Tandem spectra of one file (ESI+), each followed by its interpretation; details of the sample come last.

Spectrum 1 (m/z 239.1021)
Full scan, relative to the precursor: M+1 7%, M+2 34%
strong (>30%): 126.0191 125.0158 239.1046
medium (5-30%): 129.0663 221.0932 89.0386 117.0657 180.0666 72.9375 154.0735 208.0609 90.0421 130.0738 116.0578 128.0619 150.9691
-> The ion is C13H17ClNO+. The selected precursor is its M+1 isotope peak. Observed at 1492 s. Collision energy 53.

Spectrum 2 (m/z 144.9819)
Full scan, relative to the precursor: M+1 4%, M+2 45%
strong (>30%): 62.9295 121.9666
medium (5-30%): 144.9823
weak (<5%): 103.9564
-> Reads as inorganic or metal-containing ion. Estimated probability 0.80. Observed at 1492 s. Collision energy 53.

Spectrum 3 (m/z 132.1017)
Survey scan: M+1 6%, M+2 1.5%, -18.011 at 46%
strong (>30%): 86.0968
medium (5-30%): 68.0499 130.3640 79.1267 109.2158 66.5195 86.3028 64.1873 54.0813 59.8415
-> C6H14NO2+; most likely C6H13NO2 as [M+H]+. No structure assigned. Some main peaks are unassigned, so the spectrum may be mixed. Observed at 1492 s. Collision energy 53.

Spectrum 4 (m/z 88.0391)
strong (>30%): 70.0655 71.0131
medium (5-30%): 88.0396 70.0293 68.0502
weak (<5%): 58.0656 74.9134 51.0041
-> The ion is C3H6NO2+. The spectrum may be mixed. Observed at 1492 s. Collision energy 53.

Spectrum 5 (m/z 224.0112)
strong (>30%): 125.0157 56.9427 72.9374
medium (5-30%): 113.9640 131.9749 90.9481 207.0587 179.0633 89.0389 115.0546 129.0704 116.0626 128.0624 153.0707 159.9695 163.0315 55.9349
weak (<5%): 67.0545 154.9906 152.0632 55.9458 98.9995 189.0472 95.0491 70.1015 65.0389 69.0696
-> No confident formula. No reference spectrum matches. The spectrum may be mixed. Observed at 1492 s. Collision energy 53.

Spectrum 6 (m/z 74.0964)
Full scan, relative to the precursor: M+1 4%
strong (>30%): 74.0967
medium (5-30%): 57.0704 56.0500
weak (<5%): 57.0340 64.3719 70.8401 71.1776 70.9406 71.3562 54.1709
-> The ion is C4H12N+. Observed at 1495 s. Collision energy 53.

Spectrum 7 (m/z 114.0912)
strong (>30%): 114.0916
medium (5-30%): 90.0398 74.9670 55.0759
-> The ion is C6H12NO+. The spectrum may be mixed. Observed at 1495 s. Collision energy 53.

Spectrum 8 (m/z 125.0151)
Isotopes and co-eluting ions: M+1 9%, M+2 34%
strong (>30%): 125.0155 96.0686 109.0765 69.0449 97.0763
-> The ion is C7H6Cl+. Possibly formed in the source. Observed at 1495 s. Collision energy 53.

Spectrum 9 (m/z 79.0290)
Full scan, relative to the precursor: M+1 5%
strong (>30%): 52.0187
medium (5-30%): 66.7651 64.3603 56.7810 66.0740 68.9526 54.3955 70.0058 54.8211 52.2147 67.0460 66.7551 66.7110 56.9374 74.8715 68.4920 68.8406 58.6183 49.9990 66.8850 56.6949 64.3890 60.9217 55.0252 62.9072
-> Tentative composition C4H3N2+. Estimated probability 0.71. Observed at 1495 s. Collision energy 53.
Peak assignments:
  52.0187 C3H2N+ (loss of HCN)
Structure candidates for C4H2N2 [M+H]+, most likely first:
  fumaronitrile, N#CC=CC#N (0.17)
  2,6-diazabicyclo[2.2.0]hexa-1(6),2,4-triene, c1nc2ncc1-2 (0.03)
  none of these (0.80)

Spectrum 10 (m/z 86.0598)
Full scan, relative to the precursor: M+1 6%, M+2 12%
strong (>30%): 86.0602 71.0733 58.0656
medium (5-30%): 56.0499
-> C4H8NO+; most likely C4H7NO as [M+H]+. No structure assigned. Estimated probability 0.88. Observed at 1495 s. Collision energy 53.
Peak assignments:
  56.0499 C3H6N+ (loss of CH2O)
  58.0656 C3H8N+ (loss of CO)
  86.0602 precursor
Structure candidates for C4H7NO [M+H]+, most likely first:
  2-Pyrrolidinone, OC1=NCCC1 (0.13)
  1-(aziridin-1-yl)ethanone, CC(=O)N1CC1 (0.04)
  none of these (0.83)

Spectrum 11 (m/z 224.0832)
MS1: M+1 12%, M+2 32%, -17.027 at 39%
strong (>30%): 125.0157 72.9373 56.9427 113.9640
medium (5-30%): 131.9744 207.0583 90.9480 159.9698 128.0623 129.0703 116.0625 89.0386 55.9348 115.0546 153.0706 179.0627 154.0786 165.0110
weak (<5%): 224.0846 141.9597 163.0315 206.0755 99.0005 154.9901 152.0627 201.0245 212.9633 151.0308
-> The ion is C12H15ClNO+. Some main peaks are unassigned, so the spectrum may be mixed. Observed at 1498 s. Collision energy 53.

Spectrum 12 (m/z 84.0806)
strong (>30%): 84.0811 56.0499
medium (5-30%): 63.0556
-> C5H10N+; most likely C5H9N as [M+H]+. No structure assigned. A better scan would help confirm this. Estimated probability 0.71. The spectrum may be mixed. Observed at 1498 s. Collision energy 53.
Peak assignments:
  56.0499 C3H6N+ (loss of C2H4)
  84.0811 precursor
Structure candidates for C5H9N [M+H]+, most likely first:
  Pentanenitrile, CCCCC#N (0.33)
  2-Methylbutyronitrile, CCC(C)C#N (0.11)
  none of these (0.56)

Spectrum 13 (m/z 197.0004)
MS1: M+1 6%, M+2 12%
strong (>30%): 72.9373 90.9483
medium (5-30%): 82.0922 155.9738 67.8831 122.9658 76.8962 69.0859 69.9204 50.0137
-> Reads as inorganic or metal-containing ion. Estimated probability 0.65. Observed at 1498 s. Collision energy 53.

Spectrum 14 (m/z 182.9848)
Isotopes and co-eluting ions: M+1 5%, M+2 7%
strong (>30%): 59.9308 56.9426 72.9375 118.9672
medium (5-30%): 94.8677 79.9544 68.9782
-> Reads as inorganic or metal-containing ion. Estimated probability 0.80. Observed at 1501 s. Collision energy 53.

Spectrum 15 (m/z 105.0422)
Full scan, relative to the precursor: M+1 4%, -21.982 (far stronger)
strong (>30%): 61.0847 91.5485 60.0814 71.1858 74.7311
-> Tentative composition C4H6N2Na+. This ion alone may not settle the call. Some main peaks are unassigned, so the spectrum may be mixed. Observed at 1501 s. Collision energy 53.

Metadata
Species: Rattus norvegicus
MS platform: Thermo Q Exactive Orbitrap
Sample: material: serum; dose: 15 mg/kg/day; time: 3 weeks treatment; treatment: fluoxetine; health: control (group housed); group: Control
Dataset: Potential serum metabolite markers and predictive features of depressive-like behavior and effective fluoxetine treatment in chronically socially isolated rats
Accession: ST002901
